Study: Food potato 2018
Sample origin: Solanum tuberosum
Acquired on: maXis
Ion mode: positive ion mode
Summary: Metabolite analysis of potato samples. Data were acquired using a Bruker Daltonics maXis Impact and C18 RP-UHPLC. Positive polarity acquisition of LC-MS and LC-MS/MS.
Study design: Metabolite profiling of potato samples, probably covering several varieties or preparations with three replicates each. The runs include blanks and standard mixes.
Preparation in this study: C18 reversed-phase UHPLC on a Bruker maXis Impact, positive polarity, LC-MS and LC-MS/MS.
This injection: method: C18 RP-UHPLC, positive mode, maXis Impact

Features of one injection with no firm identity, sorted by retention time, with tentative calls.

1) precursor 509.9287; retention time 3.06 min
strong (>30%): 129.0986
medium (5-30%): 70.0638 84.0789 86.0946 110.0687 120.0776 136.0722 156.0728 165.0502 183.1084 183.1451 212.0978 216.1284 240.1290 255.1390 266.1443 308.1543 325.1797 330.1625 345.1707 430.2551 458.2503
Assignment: By mass alone: 86.0946 C5H12N+, 84.0789 C5H10N+, 70.0638 C4H8N+. Commonly read as 86.0946 (leucine or isoleucine immonium), 84.0789 (lysine or pipecolate immonium), though other structures fit. No confident formula. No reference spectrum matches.

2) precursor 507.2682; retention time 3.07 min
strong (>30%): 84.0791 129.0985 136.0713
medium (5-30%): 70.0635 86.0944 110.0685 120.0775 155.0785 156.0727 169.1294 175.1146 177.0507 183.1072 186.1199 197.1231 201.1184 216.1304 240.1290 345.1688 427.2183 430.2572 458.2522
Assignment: By mass alone: 86.0944 C5H12N+, 84.0791 C5H10N+, 70.0635 C4H8N+. Commonly read as 86.0944 (leucine or isoleucine immonium), 84.0791 (lysine or pipecolate immonium), though other structures fit. No confident formula. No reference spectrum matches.

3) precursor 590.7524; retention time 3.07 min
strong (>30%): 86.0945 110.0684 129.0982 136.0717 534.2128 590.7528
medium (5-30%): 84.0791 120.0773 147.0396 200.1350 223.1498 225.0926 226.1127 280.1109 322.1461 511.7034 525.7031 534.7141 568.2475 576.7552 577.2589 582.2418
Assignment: By mass alone: 86.0945 C5H12N+, 84.0791 C5H10N+. Commonly read as 86.0945 (leucine or isoleucine immonium), 84.0791 (lysine or pipecolate immonium), though other structures fit. No confident formula. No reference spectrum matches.

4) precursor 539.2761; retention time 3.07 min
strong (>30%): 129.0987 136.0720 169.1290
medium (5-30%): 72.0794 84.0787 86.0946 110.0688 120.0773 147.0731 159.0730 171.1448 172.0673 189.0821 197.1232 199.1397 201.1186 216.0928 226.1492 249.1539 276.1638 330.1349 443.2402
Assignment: By mass alone: 86.0946 C5H12N+, 84.0787 C5H10N+, 72.0794 C4H10N+. Commonly read as 86.0946 (leucine or isoleucine immonium), 84.0787 (lysine or pipecolate immonium), though other structures fit. No confident formula. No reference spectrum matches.

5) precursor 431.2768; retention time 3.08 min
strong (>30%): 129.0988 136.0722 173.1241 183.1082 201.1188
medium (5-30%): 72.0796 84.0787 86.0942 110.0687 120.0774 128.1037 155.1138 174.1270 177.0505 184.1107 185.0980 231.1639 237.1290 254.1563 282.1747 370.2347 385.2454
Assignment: By mass alone: 86.0942 C5H12N+, 84.0787 C5H10N+, 72.0796 C4H10N+. No confident formula. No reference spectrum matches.

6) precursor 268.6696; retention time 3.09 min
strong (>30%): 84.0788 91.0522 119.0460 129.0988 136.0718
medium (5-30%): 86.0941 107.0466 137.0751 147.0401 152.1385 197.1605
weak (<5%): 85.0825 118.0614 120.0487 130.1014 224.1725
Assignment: No confident formula. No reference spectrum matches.

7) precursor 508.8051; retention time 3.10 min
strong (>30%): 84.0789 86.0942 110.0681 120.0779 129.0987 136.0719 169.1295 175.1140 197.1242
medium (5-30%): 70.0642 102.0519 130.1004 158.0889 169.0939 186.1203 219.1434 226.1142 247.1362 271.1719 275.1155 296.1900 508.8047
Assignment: By mass alone: 86.0942 C5H12N+, 84.0789 C5H10N+, 70.0642 C4H8N+. Commonly read as 86.0942 (leucine or isoleucine immonium), 84.0789 (lysine or pipecolate immonium), though other structures fit. No confident formula. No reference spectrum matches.

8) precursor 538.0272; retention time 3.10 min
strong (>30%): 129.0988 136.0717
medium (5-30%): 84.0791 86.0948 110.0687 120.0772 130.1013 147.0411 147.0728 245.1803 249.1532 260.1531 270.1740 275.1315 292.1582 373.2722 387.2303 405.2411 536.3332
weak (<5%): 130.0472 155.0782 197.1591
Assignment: By mass alone: 86.0948 C5H12N+, 84.0791 C5H10N+. No confident formula. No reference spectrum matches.

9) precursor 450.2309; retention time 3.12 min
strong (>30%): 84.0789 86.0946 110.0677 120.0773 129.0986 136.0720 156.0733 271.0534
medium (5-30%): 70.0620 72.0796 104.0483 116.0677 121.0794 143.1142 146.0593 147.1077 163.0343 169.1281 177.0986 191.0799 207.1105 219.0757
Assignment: Best ion formula, uncertain: C20H36NO10+. This spectrum alone may not be enough to confirm it.

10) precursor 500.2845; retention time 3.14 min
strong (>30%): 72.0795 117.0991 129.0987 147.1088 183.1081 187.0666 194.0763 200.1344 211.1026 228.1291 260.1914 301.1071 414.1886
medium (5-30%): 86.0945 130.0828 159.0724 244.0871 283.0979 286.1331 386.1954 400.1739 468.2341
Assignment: By mass alone: 86.0945 C5H12N+, 72.0795 C4H10N+. Commonly read as 86.0945 (leucine or isoleucine immonium), though other structures fit. No confident formula. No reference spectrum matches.

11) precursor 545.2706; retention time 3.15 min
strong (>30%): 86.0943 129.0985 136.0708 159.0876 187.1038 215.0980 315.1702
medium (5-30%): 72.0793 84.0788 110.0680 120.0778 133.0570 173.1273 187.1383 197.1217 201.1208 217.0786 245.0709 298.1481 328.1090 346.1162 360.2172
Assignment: By mass alone: 86.0943 C5H12N+, 84.0788 C5H10N+, 72.0793 C4H10N+. Commonly read as 86.0943 (leucine or isoleucine immonium), 84.0788 (lysine or pipecolate immonium), though other structures fit. No confident formula. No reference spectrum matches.

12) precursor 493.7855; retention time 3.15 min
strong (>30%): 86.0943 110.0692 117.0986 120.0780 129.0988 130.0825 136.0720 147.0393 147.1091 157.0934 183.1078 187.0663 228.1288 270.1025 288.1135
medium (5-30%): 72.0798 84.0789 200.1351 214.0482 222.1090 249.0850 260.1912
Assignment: By mass alone: 86.0943 C5H12N+, 84.0789 C5H10N+, 72.0798 C4H10N+. Commonly read as 86.0943 (leucine or isoleucine immonium), 84.0789 (lysine or pipecolate immonium), though other structures fit. No confident formula. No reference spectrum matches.

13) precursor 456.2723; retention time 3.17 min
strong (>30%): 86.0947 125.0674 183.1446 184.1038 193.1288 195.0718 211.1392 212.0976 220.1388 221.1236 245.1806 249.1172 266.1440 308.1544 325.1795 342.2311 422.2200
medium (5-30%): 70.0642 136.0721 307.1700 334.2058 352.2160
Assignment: By mass alone: 86.0947 C5H12N+, 70.0642 C4H8N+. Commonly read as 86.0947 (leucine or isoleucine immonium), 70.0642 (proline immonium), though other structures fit. No confident formula. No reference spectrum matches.

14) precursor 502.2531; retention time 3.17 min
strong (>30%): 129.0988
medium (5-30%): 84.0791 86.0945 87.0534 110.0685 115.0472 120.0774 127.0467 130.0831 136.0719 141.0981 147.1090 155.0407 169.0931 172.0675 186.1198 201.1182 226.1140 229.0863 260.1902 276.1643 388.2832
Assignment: By mass alone: 87.0534 C3H7N2O+, 86.0945 C5H12N+, 84.0791 C5H10N+. Commonly read as 86.0945 (leucine or isoleucine immonium), 84.0791 (lysine or pipecolate immonium), though other structures fit. No confident formula. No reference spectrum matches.

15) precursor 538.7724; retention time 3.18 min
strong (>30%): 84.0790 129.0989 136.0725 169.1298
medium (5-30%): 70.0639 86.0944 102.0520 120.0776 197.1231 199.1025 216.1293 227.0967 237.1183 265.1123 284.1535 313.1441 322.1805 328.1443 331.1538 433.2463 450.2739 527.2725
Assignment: By mass alone: 86.0944 C5H12N+, 84.0790 C5H10N+, 70.0639 C4H8N+. Commonly read as 84.0790 (lysine or pipecolate immonium), though other structures fit. No confident formula. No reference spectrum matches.

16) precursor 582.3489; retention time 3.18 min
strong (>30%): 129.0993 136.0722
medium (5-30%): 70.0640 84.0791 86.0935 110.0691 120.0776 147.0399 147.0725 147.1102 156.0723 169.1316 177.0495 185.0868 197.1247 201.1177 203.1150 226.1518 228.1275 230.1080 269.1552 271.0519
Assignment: By mass alone: 147.1102 C6H15N2O2+, 84.0791 C5H10N+, 70.0640 C4H8N+. Commonly read as 84.0791 (lysine or pipecolate immonium), though other structures fit. No confident formula. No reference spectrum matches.

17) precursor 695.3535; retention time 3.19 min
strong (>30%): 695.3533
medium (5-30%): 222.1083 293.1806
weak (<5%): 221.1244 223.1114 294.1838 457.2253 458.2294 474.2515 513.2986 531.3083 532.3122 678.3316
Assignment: Best ion formula, uncertain: C37H51N4O9+. A better scan would help confirm this. Confidence 0.58.
Chance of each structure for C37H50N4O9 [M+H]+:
  NCCCN(CCCCN(CCCNC(=O)CCc1ccc(O)c(O)c1)C(=O)CCc1ccc(O)c(O)c1)C(=O)CCc1ccc(O)c(O)c1 (0.13)
  O=C(CCc1ccc(O)c(O)c1)NCCCNCCCCN(CCCNC(=O)CCc1ccc(O)c(O)c1)C(=O)CCc1ccc(O)c(O)c1 (in silico) (0.07)
  none of these (0.80)
Peak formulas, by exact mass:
  m/z 695.3533 C37H51N4O9+ precursor
  m/z 678.3316 C37H48N3O9+ loss of NH3

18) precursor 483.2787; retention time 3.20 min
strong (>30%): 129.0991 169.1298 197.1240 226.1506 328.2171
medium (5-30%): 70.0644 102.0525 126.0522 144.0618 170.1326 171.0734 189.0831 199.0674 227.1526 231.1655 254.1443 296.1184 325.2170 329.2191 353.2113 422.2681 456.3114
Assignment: By mass alone: 102.0525 C4H8NO2+, 70.0644 C4H8N+. No confident formula. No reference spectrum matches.

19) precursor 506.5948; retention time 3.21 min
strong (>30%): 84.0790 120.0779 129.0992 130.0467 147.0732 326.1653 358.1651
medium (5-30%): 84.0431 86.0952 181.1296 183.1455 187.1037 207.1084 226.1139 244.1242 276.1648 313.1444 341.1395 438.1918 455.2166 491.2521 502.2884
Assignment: By mass alone: 86.0952 C5H12N+, 84.0790 C5H10N+. Commonly read as 84.0790 (lysine or pipecolate immonium), though other structures fit. No confident formula. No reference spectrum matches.

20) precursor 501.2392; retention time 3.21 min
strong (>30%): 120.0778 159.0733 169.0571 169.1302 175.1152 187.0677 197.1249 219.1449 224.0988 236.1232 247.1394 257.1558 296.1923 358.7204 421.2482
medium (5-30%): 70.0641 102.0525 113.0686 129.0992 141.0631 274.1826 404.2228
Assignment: By mass alone: 102.0525 C4H8NO2+, 70.0641 C4H8N+. Commonly read as 70.0641 (proline immonium), though other structures fit. No confident formula. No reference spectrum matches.

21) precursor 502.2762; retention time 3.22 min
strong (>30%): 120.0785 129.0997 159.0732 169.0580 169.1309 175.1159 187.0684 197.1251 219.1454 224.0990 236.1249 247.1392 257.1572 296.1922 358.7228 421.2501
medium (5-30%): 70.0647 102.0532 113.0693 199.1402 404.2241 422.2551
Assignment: Best ion formula, uncertain: C28H40NO7+. This spectrum alone may not be enough to confirm it.

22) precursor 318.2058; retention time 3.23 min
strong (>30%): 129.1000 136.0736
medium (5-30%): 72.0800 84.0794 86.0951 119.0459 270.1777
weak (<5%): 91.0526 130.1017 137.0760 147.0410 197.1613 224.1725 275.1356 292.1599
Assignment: By mass alone: 86.0951 C5H12N+, 84.0794 C5H10N+, 72.0800 C4H10N+. Commonly read as 84.0794 (lysine or pipecolate immonium), though other structures fit. No confident formula. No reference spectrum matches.
